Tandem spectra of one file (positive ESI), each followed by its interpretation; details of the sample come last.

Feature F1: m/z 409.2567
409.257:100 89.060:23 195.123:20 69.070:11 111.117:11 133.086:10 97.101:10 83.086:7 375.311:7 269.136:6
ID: Likely formula C21H38O6 ([M+Na]+, ion C21H38NaO6+). Another ion of the same compound would help confirm this. RT 215 s.
Annotated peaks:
- 69.070: C5H9+
- 83.086: C6H11+
- 97.101: C7H13+
- 111.117: C8H15+
- 195.123: C8H19O5+
- 269.136: C12H22NaO5+
- 409.257: C21H38NaO6+ (precursor)

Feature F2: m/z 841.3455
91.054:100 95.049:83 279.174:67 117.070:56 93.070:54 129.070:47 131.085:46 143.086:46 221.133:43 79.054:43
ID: By mass alone: 143.086 C11H11+, 131.085 C10H11+, 129.070 C10H9+, 117.070 C9H9+, 93.070 C7H9+, 91.054 C7H7+, 79.054 C6H7+. RT 215 s.

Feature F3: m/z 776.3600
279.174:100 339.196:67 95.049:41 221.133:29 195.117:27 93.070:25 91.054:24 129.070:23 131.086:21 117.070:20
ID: By mass alone: 131.086 C10H11+, 129.070 C10H9+, 117.070 C9H9+, 93.070 C7H9+, 91.054 C7H7+. RT 216 s.

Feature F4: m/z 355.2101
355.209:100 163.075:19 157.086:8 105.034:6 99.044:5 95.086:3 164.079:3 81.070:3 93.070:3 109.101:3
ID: Ion formula probably C19H31O6+. Another ion of the same compound would help confirm this. RT 216 s.
Annotated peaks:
- 81.070: C6H9+
- 93.070: C7H9+
- 95.086: C7H11+
- 99.044: C5H7O2+
- 105.034: C7H5O+
- 109.101: C8H13+
- 157.086: C8H13O3+
- 163.075: C10H11O2+
- 355.209: C19H31O6+ (precursor)

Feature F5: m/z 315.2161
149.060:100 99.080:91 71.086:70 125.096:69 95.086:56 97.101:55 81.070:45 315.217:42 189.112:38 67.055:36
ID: Likely formula C17H30O5 ([M+H]+, ion C17H31O5+). RT 216 s.
Annotated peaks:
- 67.055: C5H7+
- 71.086: C5H11+
- 81.070: C6H9+
- 95.086: C7H11+
- 97.101: C7H13+
- 99.080: C6H11O+
- 125.096: C8H13O+
- 149.060: C9H9O2+
- 189.112: C9H17O4+
- 315.217: C17H31O5+ (precursor)

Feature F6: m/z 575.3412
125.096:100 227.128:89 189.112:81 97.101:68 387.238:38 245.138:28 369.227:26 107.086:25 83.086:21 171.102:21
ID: Ion formula probably C29H51O11+. RT 216 s.
Annotated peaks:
- 83.086: C6H11+
- 97.101: C7H13+
- 107.086: C8H11+
- 125.096: C8H13O+
- 171.102: C9H15O3+
- 189.112: C9H17O4+
- 227.128: C12H19O4+
- 245.138: C12H21O5+
- 369.227: C20H33O6+
- 387.238: C20H35O7+

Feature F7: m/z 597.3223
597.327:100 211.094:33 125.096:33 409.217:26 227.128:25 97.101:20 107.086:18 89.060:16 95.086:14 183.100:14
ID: Ion formula probably C29H50NaO11+. RT 217 s.
Annotated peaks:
- 89.060: C4H9O2+
- 95.086: C7H11+
- 97.101: C7H13+
- 107.086: C8H11+
- 125.096: C8H13O+
- 183.100: C8H16NaO3+
- 211.094: C9H16NaO4+
- 227.128: C12H19O4+
- 409.217: C20H34NaO7+
- 597.327: C29H50NaO11+ (precursor)

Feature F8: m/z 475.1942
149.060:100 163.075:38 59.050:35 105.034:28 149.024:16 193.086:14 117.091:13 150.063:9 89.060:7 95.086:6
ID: Tentatively O=C(OCCOCCOCCOCCOCCOC(=O)c1ccccc1)C(=O)c1ccccc1 or a related isomer (C25H30O9, [M+H]+). RT 217 s.
Annotated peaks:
- 59.050: C3H7O+
- 89.060: C4H9O2+
- 95.086: C7H11+
- 105.034: C7H5O+
- 117.091: C6H13O2+
- 149.024: C8H5O3+
- 149.060: C9H9O2+
- 163.075: C10H11O2+
- 193.086: C11H13O3+
Possible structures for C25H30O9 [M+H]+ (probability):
- 0.16 O=C(OCCOCCOCCOCCOCCOC(=O)c1ccccc1)C(=O)c1ccccc1
- 0.84 not listed

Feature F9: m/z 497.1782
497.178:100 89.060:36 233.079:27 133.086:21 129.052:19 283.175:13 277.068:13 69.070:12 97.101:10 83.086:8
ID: Likely formula C25H30O9 ([M+Na]+, ion C25H30NaO9+). This scan alone may not settle the call. RT 217 s.
Annotated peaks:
- 69.070: C5H9+
- 83.086: C6H11+
- 89.060: C4H9O2+
- 97.101: C7H13+
- 129.052: C4H10NaO3+
- 133.086: C6H13O3+
- 233.079: C11H14NaO4+
- 277.068: C12H14NaO6+
- 497.178: C25H30NaO9+ (precursor)

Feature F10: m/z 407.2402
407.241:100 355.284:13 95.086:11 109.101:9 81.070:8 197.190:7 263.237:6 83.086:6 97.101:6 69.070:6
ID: Ion formula probably C21H36NaO6+. RT 218 s.
Annotated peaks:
- 69.070: C5H9+
- 81.070: C6H9+
- 83.086: C6H11+
- 95.086: C7H11+
- 97.101: C7H13+
- 109.101: C8H13+
- 197.190: C13H25O+
- 407.241: C21H36NaO6+ (precursor)

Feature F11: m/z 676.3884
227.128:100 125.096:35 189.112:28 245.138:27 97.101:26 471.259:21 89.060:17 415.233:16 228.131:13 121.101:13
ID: By mass alone: 121.101 C9H13+, 97.101 C7H13+, 89.060 C4H9O2+. RT 218 s.

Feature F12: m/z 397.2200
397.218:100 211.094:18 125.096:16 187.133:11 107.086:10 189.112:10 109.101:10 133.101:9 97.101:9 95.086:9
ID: Ion formula probably C19H34NaO7+. Another ion of the same compound would help confirm this. RT 218 s.
Annotated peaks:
- 95.086: C7H11+
- 97.101: C7H13+
- 107.086: C8H11+
- 109.101: C8H13+
- 125.096: C8H13O+
- 133.101: C10H13+
- 187.133: C10H19O3+
- 189.112: C9H17O4+
- 211.094: C9H16NaO4+
- 397.218: C19H34NaO7+ (precursor)

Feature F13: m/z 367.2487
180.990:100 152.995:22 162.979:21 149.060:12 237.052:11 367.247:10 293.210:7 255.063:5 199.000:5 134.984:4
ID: Ion formula probably C21H35O5+. This scan alone may not settle the call. Much of the strong signal is not assigned to this ion. RT 219 s.

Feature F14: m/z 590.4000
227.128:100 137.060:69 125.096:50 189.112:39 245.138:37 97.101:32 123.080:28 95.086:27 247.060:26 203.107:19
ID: By mass alone: 97.101 C7H13+, 95.086 C7H11+. RT 219 s.

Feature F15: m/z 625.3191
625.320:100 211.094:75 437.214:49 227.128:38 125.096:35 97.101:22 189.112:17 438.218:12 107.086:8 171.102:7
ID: Ion formula probably C30H50NaO12+. RT 219 s.
Annotated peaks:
- 97.101: C7H13+
- 107.086: C8H11+
- 125.096: C8H13O+
- 171.102: C9H15O3+
- 189.112: C9H17O4+
- 211.094: C9H16NaO4+
- 227.128: C12H19O4+
- 625.320: C30H50NaO12+ (precursor)

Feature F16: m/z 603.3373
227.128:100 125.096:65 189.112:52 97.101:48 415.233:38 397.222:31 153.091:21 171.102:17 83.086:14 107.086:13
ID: Ion formula probably C30H51O12+. RT 219 s.
Annotated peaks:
- 83.086: C6H11+
- 97.101: C7H13+
- 107.086: C8H11+
- 125.096: C8H13O+
- 153.091: C9H13O2+
- 171.102: C9H15O3+
- 189.112: C9H17O4+
- 227.128: C12H19O4+
- 397.222: C21H33O7+
- 415.233: C21H35O8+

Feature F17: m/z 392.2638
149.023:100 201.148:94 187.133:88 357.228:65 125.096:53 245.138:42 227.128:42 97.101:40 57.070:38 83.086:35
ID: Ion formula probably C19H38NO7+. RT 219 s.
Annotated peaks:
- 57.070: C4H9+
- 83.086: C6H11+
- 97.101: C7H13+
- 125.096: C8H13O+
- 149.023: C8H5O3+
- 187.133: C10H19O3+
- 201.148: C11H21O3+
- 245.138: C12H21O5+
- 357.228: C19H33O6+ (H2O + NH3 lost)

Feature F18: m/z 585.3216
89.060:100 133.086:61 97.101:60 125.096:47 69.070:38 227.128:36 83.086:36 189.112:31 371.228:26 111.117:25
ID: Ion formula probably C30H49O11+. RT 220 s.
Annotated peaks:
- 69.070: C5H9+
- 83.086: C6H11+
- 89.060: C4H9O2+
- 97.101: C7H13+
- 111.117: C8H15+
- 125.096: C8H13O+
- 133.086: C6H13O3+
- 189.112: C9H17O4+
- 227.128: C12H19O4+
- 371.228: C16H35O9+

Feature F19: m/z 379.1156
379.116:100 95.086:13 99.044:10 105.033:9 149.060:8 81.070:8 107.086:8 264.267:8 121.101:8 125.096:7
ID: Likely formula C20H20O6 ([M+Na]+, ion C20H20NaO6+). RT 220 s.
Annotated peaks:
- 81.070: C6H9+
- 95.086: C7H11+
- 99.044: C5H7O2+
- 105.033: C7H5O+
- 107.086: C8H11+
- 121.101: C9H13+
- 125.096: C8H13O+
- 149.060: C9H9O2+
- 379.116: C20H20NaO6+ (precursor)
Possible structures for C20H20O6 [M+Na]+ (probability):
- 0.15 Pluviatilol, COc1cc(C2OCC3C(c4ccc5c(c4)OCO5)OCC23)ccc1O
- 0.85 not listed

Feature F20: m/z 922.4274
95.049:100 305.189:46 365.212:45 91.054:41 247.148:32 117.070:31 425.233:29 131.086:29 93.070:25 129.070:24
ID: By mass alone: 131.086 C10H11+, 129.070 C10H9+, 117.070 C9H9+, 93.070 C7H9+, 91.054 C7H7+. RT 220 s.

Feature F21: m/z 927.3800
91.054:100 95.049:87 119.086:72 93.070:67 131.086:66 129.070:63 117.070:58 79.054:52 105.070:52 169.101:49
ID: By mass alone: 169.101 C13H13+, 131.086 C10H11+, 129.070 C10H9+, 119.086 C9H11+, 117.070 C9H9+, 105.070 C8H9+, 93.070 C7H9+, 91.054 C7H7+, 79.054 C6H7+. RT 220 s.

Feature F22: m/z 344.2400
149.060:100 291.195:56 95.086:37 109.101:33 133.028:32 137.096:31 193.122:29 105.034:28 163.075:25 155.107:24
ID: Ion formula probably C18H34NO5+. This scan alone may not settle the call. RT 220 s.
Annotated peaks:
- 95.086: C7H11+
- 105.034: C7H5O+
- 109.101: C8H13+
- 133.028: C8H5O2+
- 137.096: C9H13O+
- 149.060: C9H9O2+
- 155.107: C9H15O2+
- 163.075: C10H11O2+
- 291.195: C18H27O3+ (2 H2O + NH3 lost)

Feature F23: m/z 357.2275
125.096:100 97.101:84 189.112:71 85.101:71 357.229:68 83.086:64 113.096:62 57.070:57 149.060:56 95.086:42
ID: Tentative formulas, best first: C19H33O6+ (score 0.63, explains 100%). The first would be C19H32O6 as [M+H]+. If C19H33O6+: main product ions: 189.112 C9H17O4+, 149.060 C9H9O2+, 125.096 C8H13O+, 113.096 C7H13O+, 97.101 C7H13+, 95.086 C7H11+, 85.101 C6H13+, 83.086 C6H11+, 57.070 C4H9+. RT 221 s.

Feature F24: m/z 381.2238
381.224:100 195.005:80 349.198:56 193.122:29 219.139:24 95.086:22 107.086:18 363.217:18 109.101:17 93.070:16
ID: Ion formula probably C19H34NaO6+. Another ion of the same compound would help confirm this. RT 221 s.
Annotated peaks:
- 93.070: C7H9+
- 95.086: C7H11+
- 107.086: C8H11+
- 109.101: C8H13+
- 193.122: C12H17O2+
- 349.198: C18H30NaO5+ (CH4O lost)
- 363.217: C19H32NaO5+ (H2O lost)
- 381.224: C19H34NaO6+ (precursor)

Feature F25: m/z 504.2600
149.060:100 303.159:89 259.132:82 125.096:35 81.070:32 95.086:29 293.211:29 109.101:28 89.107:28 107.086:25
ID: By mass alone: 109.101 C8H13+, 107.086 C8H11+, 95.086 C7H11+, 89.107 C4H13N2+, 81.070 C6H9+. Tentative formulas, best first: C27H38NO8+ (score 0.39, explains 92%). RT 221 s.

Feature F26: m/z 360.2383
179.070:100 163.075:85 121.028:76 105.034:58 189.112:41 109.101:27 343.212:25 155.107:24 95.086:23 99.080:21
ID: Ion formula probably C18H34NO6+. RT 223 s.
Annotated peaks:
- 95.086: C7H11+
- 99.080: C6H11O+
- 105.034: C7H5O+
- 109.101: C8H13+
- 121.028: C7H5O2+
- 155.107: C9H15O2+
- 163.075: C10H11O2+
- 179.070: C10H11O3+
- 189.112: C9H17O4+
- 343.212: C18H31O6+ (NH3 lost)

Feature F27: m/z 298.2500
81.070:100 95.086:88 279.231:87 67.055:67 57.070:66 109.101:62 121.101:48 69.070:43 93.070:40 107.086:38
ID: By mass alone: 121.101 C9H13+, 109.101 C8H13+, 107.086 C8H11+, 95.086 C7H11+, 93.070 C7H9+, 81.070 C6H9+, 69.070 C5H9+, 67.055 C5H7+, 57.070 C4H9+. RT 223 s.

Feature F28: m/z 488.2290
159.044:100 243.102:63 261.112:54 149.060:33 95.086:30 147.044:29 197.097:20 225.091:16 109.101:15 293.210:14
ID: By mass alone: 109.101 C8H13+, 95.086 C7H11+. Tentative formulas, best first: C26H34NO8+ (score 0.23, explains 97%). RT 223 s.

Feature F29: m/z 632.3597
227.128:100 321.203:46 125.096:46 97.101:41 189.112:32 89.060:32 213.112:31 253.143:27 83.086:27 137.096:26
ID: Ion formula probably C29H55NNaO12+. Another ion of the same compound would help confirm this. RT 223 s.
Annotated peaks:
- 83.086: C6H11+
- 89.060: C4H9O2+
- 97.101: C7H13+
- 125.096: C8H13O+
- 137.096: C9H13O+
- 189.112: C9H17O4+
- 213.112: C11H17O4+
- 227.128: C12H19O4+

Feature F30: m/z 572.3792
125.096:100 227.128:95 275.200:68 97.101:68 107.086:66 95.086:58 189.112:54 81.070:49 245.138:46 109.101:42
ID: Likely formula C30H50O9 ([M+NH4]+, ion C30H54NO9+). This scan alone may not settle the call. RT 224 s.
Annotated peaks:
- 81.070: C6H9+
- 95.086: C7H11+
- 97.101: C7H13+
- 107.086: C8H11+
- 109.101: C8H13+
- 125.096: C8H13O+
- 189.112: C9H17O4+
- 227.128: C12H19O4+
- 245.138: C12H21O5+
- 275.200: C18H27O2+

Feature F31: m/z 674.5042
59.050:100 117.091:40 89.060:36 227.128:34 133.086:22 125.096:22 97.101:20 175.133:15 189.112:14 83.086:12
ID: [M+NH4]+ of C33H68O12, probably PPG (11), CC(O)COC(C)COC(C)COC(C)COC(C)COC(C)COC(C)COC(C)COC(C)COC(C)COC(C)CO. RT 224 s.
Annotated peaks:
- 59.050: C3H7O+
- 83.086: C6H11+
- 89.060: C4H9O2+ (piece *COC(C)CO)
- 97.101: C7H13+
- 117.091: C6H13O2+
- 125.096: C8H13O+
- 133.086: C6H13O3+
- 175.133: C9H19O3+
- 189.112: C9H17O4+
- 227.128: C12H19O4+
Possible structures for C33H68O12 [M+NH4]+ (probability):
- 0.88 PPG (11), CC(O)COC(C)COC(C)COC(C)COC(C)COC(C)COC(C)COC(C)COC(C)COC(C)COC(C)CO
- 0.12 not listed

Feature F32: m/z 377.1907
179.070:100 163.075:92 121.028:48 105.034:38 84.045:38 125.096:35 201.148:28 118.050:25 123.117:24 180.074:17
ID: By mass alone: 123.117 C9H15+, 118.050 C4H8NO3+, 84.045 C4H6NO+. RT 225 s.

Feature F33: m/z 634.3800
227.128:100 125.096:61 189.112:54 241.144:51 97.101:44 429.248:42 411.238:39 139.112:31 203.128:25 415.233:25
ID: Ion formula probably C31H56NO12+. RT 225 s.
Annotated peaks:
- 97.101: C7H13+
- 125.096: C8H13O+
- 139.112: C9H15O+
- 189.112: C9H17O4+
- 203.128: C10H19O4+
- 227.128: C12H19O4+
- 241.144: C13H21O4+
- 411.238: C22H35O7+
- 415.233: C21H35O8+
- 429.248: C22H37O8+

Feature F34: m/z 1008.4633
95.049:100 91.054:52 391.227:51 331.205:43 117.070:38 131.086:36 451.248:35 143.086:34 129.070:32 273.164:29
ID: By mass alone: 143.086 C11H11+, 131.086 C10H11+, 129.070 C10H9+, 117.070 C9H9+, 91.054 C7H7+. RT 226 s.

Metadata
Sample origin: Homo sapiens
Mass spectrometer: Q Exactive
Extract: ethanol-water (9:1)
Method: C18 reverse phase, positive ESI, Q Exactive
Time: day 3
Material: oral cavity swab
Tags: SEED, untargeted metabolomics, fecal
